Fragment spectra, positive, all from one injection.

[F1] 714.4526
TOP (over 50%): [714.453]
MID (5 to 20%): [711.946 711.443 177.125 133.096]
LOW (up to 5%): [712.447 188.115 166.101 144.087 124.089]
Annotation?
Fragments with one fitting formula: 133.096 C5H13N2O2+. RT = 5.4 min

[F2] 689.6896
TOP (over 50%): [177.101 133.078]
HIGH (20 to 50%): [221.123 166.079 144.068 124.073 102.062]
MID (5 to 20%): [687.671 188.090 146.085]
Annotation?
Formula candidates: C45H89N2O2+ 0.50. RT = 5.9 min

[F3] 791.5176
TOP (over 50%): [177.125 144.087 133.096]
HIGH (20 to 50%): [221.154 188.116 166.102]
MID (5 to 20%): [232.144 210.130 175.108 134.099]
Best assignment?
Fragments with one fitting formula: 133.096 C5H13N2O2+. RT = 5.6 min

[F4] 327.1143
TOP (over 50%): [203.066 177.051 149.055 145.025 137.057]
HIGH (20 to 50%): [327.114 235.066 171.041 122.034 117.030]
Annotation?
No annotation. RT = 6.4 min

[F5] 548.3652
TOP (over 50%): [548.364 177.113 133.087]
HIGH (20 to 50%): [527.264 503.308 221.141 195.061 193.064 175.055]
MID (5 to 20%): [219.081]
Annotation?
Losses from the precursor: C2H7N to 503.308. RT = 3.8 min

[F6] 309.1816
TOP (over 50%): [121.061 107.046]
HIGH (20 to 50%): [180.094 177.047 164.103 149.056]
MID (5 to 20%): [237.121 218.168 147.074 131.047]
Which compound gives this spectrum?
Formula candidates: C16H25N2O4+ 0.19. RT = 6.3 min

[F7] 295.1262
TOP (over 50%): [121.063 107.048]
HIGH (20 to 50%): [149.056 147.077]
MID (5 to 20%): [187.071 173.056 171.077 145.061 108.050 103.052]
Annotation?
Ion formula probably C14H19N2O5+. RT = 6.7 min.
Peak formulas, by exact mass: 103.052 = C8H7+ | 107.048 = C7H7O+ | 145.061 = C5H9N2O3+ | 147.077 = C5H11N2O3+ | 149.056 = C4H9N2O4+ | 171.077 = C7H11N2O3+ | 173.056 = C6H9N2O4+ | 187.071 = C7H11N2O4+

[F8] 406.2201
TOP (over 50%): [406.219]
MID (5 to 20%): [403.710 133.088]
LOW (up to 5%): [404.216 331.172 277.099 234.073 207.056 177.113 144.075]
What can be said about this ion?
Not annotated. RT = 4.5 min

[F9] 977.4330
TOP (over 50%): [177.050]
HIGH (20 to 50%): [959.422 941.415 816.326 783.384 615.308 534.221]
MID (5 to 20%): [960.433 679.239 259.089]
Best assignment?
Losses from the precursor: H2O to 959.422, 2 H2O to 941.415. RT = 6.7 min

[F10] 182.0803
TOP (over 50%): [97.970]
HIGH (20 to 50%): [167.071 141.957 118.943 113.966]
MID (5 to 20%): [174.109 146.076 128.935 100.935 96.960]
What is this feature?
Unknown. RT = 1.4 min

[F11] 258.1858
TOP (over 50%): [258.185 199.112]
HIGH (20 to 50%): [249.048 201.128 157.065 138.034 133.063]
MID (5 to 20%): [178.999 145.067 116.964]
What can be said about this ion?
Tentatively Dextrorphan, CN1CCC23CCCCC2C1Cc1ccc(O)cc13 (C17H23NO, [M+H]+). RT = 3.6 min

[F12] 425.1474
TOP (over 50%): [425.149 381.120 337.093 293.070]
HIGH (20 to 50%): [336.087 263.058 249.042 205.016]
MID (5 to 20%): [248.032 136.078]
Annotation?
Likely iron adduct ion: FeC17H32NO6Na+. RT = 3.2 min

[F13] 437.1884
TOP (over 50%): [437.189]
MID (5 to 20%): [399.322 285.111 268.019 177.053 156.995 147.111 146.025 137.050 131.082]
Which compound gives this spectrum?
Ion formula probably C24H30NaO6+. This scan alone may not settle the call. RT = 7.7 min

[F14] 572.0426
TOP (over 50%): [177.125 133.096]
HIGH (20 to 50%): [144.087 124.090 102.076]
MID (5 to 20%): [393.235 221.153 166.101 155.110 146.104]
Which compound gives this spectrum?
Formula candidates: C21H16BrFN9O5+ 0.90. The first would be C21H15BrFN9O5 as [M+H]+. Fragments with one fitting formula: 133.096 C5H13N2O2+. RT = 5.7 min

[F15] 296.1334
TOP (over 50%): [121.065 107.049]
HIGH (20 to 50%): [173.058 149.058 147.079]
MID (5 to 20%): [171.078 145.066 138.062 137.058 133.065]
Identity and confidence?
Unknown. RT = 7.2 min

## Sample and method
Source: Homo sapiens
MS platform: maXis
Study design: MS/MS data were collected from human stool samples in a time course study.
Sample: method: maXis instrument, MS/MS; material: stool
Title: Human Stool Study from Human Stool
